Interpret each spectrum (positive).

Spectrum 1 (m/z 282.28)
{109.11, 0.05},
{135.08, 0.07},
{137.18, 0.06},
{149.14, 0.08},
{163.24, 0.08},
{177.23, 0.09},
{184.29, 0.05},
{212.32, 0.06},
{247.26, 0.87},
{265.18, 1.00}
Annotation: Tentative composition C18H36NO+. This spectrum alone may not be enough to confirm it. tR 54.7 min. Energy setting: 35.

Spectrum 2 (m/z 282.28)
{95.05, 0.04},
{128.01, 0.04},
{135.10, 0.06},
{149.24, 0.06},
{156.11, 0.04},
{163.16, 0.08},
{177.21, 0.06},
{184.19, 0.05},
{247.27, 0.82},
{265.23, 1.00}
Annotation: Tentative composition C18H36NO+. This spectrum alone may not be enough to confirm it. tR 54.7 min. Energy setting: 35.

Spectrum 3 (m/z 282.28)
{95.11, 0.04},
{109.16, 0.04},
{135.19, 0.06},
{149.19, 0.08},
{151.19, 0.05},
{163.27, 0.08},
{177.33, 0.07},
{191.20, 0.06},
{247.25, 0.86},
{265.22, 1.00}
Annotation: Tentative composition C18H36NO+. This spectrum alone may not be enough to confirm it. tR 54.7 min. Energy setting: 35.

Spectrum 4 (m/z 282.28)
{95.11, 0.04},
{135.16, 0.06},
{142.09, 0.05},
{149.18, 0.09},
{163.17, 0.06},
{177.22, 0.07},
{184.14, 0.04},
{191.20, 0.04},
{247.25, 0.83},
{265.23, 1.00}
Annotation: Tentative composition C18H36NO+. This spectrum alone may not be enough to confirm it. tR 54.8 min. Energy setting: 35.

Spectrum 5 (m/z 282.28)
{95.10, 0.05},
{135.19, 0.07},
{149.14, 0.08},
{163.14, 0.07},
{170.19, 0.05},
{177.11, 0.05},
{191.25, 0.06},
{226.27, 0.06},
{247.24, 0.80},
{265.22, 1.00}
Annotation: Tentative composition C18H36NO+. This spectrum alone may not be enough to confirm it. tR 54.8 min. Energy setting: 35.

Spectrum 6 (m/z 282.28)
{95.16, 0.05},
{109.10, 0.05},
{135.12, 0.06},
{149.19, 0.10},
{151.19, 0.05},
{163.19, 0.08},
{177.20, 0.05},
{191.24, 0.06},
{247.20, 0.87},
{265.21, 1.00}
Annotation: Tentative composition C18H36NO+. This spectrum alone may not be enough to confirm it. tR 54.9 min. Energy setting: 35.

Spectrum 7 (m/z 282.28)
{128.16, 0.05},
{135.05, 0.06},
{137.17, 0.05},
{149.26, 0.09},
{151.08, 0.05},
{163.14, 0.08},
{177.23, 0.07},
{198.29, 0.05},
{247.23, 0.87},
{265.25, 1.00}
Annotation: Tentative composition C18H36NO+. This spectrum alone may not be enough to confirm it. tR 54.9 min. Energy setting: 35.

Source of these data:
Study: Comparison of leaf metabolites among spinach varieties 2
